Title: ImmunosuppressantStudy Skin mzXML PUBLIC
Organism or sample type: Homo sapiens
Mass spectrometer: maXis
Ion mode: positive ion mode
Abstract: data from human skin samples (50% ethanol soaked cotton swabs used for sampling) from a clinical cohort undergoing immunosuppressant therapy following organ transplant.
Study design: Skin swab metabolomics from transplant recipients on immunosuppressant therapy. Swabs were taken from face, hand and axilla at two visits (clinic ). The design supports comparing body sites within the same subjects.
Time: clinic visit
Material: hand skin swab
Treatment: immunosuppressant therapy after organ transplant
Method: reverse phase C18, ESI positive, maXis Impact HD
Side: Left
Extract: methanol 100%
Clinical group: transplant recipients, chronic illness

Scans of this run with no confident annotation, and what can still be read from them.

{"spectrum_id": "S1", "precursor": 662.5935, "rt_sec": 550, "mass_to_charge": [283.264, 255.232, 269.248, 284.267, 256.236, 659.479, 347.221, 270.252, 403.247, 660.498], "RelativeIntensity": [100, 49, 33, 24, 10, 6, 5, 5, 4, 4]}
Tentatively CCCCCCCCCCCCCCCC(=O)OCCOCCOCCOCCOCCOCCCCCCCCCCCC or a related isomer (C38H76O7, [M+NH4]+).
Peak formulas, by exact mass: 255.232: C16H31O2+; 269.248: C17H33O2+; 283.264: C18H35O2+

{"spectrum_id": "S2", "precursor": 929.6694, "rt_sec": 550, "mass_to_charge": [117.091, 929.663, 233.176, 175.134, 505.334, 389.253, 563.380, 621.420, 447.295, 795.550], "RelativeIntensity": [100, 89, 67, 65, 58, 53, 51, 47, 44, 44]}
No confident match or formula.

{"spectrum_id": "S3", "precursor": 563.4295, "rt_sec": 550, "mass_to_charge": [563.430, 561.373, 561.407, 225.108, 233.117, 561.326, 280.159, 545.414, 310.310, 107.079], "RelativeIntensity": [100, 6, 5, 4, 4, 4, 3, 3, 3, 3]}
Best ion formula, uncertain: C32H60NaO6+. This scan alone may not settle the call.

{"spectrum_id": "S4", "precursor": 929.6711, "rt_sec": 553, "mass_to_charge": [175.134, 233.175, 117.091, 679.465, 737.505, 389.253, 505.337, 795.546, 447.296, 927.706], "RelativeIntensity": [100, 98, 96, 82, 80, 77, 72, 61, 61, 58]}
Unknown.

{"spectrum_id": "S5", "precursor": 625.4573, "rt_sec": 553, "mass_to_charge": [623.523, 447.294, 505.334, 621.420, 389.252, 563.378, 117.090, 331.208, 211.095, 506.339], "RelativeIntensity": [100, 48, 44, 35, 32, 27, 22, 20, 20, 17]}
Unassigned.

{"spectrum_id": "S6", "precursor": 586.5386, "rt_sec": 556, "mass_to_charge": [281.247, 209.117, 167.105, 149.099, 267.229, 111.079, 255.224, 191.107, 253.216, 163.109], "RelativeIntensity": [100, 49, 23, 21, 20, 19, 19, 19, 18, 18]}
Tentative formulas, best first: C35H72NO5+ 0.46.

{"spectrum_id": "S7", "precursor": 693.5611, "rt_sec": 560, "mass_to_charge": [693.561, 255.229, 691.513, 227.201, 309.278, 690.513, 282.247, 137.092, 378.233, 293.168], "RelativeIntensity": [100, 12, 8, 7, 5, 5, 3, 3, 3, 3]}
Unknown.

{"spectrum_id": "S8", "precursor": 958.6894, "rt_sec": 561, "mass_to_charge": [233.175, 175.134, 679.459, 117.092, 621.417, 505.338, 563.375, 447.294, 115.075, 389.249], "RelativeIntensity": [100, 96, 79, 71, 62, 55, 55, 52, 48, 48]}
By mass alone: 117.092 C6H13O2+.
